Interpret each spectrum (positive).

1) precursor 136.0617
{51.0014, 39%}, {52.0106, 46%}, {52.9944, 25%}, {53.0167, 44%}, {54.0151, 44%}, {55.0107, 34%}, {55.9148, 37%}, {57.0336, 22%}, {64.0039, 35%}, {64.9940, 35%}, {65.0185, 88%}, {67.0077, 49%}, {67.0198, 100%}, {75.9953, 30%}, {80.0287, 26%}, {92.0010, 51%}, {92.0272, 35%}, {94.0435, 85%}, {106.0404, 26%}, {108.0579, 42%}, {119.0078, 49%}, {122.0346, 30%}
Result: Best ion formula, uncertain: C5H6N5+. Much of the strong signal is not assigned to this ion. Retention time: 0.8 min.

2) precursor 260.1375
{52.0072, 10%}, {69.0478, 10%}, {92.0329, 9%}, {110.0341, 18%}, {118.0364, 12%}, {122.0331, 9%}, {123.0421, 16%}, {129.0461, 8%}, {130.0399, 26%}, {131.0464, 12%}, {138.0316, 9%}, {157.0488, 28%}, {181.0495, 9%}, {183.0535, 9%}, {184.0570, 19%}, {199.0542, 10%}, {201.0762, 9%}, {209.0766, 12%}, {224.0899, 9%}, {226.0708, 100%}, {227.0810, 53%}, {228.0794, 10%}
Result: Tentative formulas, best first: C14H18N3O2+ (score 0.09, explains 32%). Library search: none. Retention time: 0.9 min.

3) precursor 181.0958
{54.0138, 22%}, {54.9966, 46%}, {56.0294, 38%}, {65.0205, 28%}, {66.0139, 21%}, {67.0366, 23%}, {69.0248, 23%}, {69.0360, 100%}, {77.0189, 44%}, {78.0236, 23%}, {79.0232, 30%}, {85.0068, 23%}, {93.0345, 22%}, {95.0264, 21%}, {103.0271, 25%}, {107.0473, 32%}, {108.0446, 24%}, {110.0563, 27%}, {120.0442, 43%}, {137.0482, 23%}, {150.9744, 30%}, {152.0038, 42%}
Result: Best ion formula, uncertain: C9H13N2O2+. A better scan would help confirm this. Much of the strong signal is not assigned to this ion. Retention time: 0.9 min.

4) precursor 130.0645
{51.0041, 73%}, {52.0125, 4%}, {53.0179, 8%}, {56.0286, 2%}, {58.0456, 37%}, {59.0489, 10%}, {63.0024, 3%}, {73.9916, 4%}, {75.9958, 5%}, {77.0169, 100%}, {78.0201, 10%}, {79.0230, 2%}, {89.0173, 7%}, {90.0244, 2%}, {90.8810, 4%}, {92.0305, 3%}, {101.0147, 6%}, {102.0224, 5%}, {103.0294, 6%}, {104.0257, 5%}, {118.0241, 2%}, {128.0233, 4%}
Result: Best ion formula, uncertain: C9H8N+. A better scan would help confirm this. Much of the strong signal is not assigned to this ion. Retention time: 0.9 min.

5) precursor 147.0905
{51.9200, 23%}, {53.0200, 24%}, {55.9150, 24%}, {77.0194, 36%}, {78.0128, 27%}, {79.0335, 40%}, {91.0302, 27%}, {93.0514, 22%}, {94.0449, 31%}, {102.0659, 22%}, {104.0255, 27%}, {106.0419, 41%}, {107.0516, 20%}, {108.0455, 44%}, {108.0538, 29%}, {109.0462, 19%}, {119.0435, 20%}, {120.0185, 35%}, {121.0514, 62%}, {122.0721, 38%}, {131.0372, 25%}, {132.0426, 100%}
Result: Best ion formula, uncertain: C9H11N2+. A better scan would help confirm this. Retention time: 0.9 min.

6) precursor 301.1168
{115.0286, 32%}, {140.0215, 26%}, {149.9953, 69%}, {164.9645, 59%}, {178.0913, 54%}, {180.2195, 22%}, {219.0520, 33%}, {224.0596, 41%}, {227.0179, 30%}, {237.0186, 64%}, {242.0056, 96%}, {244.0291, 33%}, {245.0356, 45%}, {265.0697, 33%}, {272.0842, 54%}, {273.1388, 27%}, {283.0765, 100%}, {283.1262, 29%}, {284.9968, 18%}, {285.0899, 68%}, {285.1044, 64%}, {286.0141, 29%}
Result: Best ion formula, uncertain: C16H17N2O4+. A better scan would help confirm this. Retention time: 0.9 min.

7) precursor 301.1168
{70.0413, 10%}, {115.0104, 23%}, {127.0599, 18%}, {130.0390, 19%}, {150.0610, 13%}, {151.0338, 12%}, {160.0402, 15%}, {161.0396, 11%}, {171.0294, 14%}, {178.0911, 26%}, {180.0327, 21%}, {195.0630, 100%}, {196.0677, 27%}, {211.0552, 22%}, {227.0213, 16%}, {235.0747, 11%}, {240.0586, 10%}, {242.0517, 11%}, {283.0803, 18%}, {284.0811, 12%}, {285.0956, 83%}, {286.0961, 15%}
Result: Best ion formula, uncertain: C16H17N2O4+. A better scan would help confirm this. Retention time: 0.9 min.

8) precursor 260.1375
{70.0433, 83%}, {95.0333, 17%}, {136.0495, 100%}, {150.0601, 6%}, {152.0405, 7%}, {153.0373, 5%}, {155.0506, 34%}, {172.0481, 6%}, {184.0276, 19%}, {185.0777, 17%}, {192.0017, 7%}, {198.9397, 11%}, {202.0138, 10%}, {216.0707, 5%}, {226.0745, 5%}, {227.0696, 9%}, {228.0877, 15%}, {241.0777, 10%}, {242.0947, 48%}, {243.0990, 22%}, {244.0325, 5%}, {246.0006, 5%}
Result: Best ion formula, uncertain: C14H18N3O2+. Another ion of the same compound would help confirm this. Retention time: 0.9 min.

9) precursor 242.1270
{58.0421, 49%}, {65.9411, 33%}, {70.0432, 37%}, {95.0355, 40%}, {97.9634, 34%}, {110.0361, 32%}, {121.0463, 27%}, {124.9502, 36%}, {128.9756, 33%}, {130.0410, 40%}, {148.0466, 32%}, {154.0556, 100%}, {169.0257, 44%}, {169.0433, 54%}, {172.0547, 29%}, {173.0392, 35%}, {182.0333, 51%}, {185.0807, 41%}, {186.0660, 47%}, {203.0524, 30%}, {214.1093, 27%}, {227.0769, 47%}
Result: Precursor loses C4H8 to 186.0660. No confident formula. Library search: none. Retention time: 0.9 min.

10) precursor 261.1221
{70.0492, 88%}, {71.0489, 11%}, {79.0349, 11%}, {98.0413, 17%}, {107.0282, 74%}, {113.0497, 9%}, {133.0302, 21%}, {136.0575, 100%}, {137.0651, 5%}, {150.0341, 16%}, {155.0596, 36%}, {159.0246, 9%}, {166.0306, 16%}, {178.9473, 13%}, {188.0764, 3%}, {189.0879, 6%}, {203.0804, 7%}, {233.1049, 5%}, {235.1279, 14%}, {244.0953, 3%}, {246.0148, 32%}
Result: Composition C14H17N2O3+; not identified further. A better scan would help confirm this. Retention time: 1.0 min.

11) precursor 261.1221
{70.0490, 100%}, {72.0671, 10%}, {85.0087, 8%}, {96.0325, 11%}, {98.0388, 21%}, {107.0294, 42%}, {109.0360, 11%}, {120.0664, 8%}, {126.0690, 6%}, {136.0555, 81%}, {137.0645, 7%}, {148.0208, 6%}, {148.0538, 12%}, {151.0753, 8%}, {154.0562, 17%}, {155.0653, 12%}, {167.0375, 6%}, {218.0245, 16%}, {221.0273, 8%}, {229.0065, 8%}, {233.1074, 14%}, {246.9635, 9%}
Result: Composition C14H17N2O3+; not identified further. A better scan would help confirm this. Much of the strong signal is not assigned to this ion. Retention time: 1.0 min.

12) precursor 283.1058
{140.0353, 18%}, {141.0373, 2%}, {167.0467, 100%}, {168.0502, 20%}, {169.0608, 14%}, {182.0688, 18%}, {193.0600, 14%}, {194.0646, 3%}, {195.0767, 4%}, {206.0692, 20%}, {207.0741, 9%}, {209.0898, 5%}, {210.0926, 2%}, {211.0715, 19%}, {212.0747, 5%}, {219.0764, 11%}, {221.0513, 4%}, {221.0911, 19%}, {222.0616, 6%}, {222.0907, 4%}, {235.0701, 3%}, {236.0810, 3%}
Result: Composition C16H15N2O3+; not identified further. A better scan would help confirm this. Retention time: 1.0 min.

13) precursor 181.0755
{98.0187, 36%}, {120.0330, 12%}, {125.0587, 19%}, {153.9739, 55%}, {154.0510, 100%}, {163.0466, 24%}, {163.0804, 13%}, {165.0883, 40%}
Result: Best ion formula, uncertain: C12H9N2+. Retention time: 1.1 min.

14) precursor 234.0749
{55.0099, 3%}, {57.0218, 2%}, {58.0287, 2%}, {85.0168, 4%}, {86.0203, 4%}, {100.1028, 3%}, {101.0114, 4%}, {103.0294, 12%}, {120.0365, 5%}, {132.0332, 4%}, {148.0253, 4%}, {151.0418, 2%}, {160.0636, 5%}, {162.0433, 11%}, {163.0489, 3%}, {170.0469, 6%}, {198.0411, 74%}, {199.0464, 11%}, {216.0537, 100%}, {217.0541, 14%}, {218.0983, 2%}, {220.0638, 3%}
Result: Best ion formula, uncertain: C12H12NO4+. A better scan would help confirm this. Much of the strong signal is not assigned to this ion. Retention time: 1.1 min.

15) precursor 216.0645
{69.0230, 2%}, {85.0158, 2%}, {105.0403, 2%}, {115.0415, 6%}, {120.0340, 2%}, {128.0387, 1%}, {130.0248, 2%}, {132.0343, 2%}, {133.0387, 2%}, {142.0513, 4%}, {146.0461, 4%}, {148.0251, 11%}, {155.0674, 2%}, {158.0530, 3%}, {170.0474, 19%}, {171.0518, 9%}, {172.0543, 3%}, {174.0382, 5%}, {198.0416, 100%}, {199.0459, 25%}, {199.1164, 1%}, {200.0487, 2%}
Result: Composition C12H10NO3+; not identified further. A better scan would help confirm this. Much of the strong signal is not assigned to this ion. Retention time: 1.1 min.

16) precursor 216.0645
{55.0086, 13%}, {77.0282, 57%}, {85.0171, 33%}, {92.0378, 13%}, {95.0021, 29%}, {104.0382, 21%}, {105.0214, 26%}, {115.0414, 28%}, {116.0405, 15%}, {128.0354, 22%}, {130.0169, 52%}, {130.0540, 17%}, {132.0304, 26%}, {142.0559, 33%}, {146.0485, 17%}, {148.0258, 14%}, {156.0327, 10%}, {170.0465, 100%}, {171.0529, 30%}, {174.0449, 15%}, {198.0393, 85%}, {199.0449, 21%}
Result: Best ion formula, uncertain: C12H10NO3+. A better scan would help confirm this. Much of the strong signal is not assigned to this ion. Retention time: 1.1 min.

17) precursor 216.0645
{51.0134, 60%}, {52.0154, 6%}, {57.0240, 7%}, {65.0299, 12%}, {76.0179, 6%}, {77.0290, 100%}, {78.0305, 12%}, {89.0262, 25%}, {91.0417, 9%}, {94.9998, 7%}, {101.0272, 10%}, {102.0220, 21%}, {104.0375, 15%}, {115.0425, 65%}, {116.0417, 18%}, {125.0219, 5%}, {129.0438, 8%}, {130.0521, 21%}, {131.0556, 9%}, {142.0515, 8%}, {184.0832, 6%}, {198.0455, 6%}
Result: Best ion formula, uncertain: C12H10NO3+. A better scan would help confirm this. Much of the strong signal is not assigned to this ion. Retention time: 1.1 min.

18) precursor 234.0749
{51.0220, 31%} C4H3+, {77.0370, 100%} C6H5+, {78.0399, 14%}, {89.0345, 13%}, {92.0453, 14%}, {102.0311, 14%}, {104.0494, 17%} C7H6N+, {105.0486, 13%}, {115.0515, 45%}, {116.0536, 39%}, {117.0566, 9%}, {118.0640, 9%} C8H8N+, {120.0490, 8%}, {129.0577, 9%}, {130.0645, 13%} C9H8N+, {132.0419, 19%}, {140.0484, 11%} C10H6N+ (C2H6O4 lost), {142.0621, 11%}, {146.0577, 12%}, {162.0509, 34%}, {169.0524, 14%}, {170.0613, 17%}
Result: C12H12NO4+; most likely C12H11NO4 as [M+H]+. No structure assigned. Confidence 0.78. Retention time: 1.1 min.

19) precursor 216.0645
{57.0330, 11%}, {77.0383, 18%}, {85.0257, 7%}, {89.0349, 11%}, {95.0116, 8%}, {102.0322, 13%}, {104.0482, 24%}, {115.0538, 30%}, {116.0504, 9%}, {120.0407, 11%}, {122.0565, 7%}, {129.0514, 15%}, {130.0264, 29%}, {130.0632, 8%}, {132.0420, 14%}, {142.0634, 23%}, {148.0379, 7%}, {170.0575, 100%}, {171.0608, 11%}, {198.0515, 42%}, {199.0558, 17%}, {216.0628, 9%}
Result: C12H10NO3+; most likely C12H9NO3 as [M+H]+. No structure assigned. Retention time: 1.1 min.

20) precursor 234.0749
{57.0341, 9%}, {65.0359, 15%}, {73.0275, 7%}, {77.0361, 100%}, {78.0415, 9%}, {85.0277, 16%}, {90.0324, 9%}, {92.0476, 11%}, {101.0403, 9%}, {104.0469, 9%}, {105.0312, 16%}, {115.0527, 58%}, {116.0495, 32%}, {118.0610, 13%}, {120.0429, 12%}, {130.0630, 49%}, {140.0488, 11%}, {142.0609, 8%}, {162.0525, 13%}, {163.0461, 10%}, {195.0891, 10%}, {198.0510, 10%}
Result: Best ion formula, uncertain: C12H12NO4+. A better scan would help confirm this. Retention time: 1.2 min.

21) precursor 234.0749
{53.0020, 28%} C3HO+, {63.0235, 37%} C5H3+, {68.0247, 58%}, {77.0373, 100%} C6H5+, {79.0533, 88%} C6H7+, {91.0530, 42%} C7H7+, {101.0356, 28%}, {102.0354, 40%}, {105.0546, 57%}, {106.0654, 37%} C7H8N+, {115.0522, 71%} C9H7+, {117.0552, 32%}, {118.0653, 33%} C8H8N+, {120.0398, 68%}, {128.0470, 29%}, {130.0654, 30%} C9H8N+, {133.0566, 42%}, {142.0628, 53%}, {144.0396, 30%}, {156.0405, 27%}, {161.0486, 53%}, {198.0467, 60%}
Result: C12H12NO4+; most likely C12H11NO4 as [M+H]+. No structure assigned. A better scan would help confirm this. Confidence 0.77. Retention time: 1.2 min.

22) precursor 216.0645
{55.0167, 9%} C3H3O+, {85.0261, 3%}, {120.0439, 5%} C7H6NO+ (C5H4O2 lost), {121.0429, 2%}, {131.0271, 16%}, {132.0465, 7%}, {142.0649, 9%} C10H8N+ (C2H2O3 lost), {146.0173, 2%}, {146.8122, 1%}, {148.0392, 16%} C8H6NO2+ (C4H4O lost), {162.0476, 4%}, {170.0612, 18%} C11H8NO+ (CH2O2 lost), {171.0584, 7%}, {174.0476, 6%}, {198.0530, 100%} C12H8NO2+ (H2O lost), {199.0540, 20%}, {216.0654, 62%} precursor
Result: C12H10NO3+; most likely C12H9NO3 as [M+H]+. No structure assigned. A better scan would help confirm this. Confidence 0.77. Retention time: 1.2 min.

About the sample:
Species: Antarctic bacteria
Acquired on: Agilent QTOF
Sample: treatment: sodium nitroprusside (SNP)
Project: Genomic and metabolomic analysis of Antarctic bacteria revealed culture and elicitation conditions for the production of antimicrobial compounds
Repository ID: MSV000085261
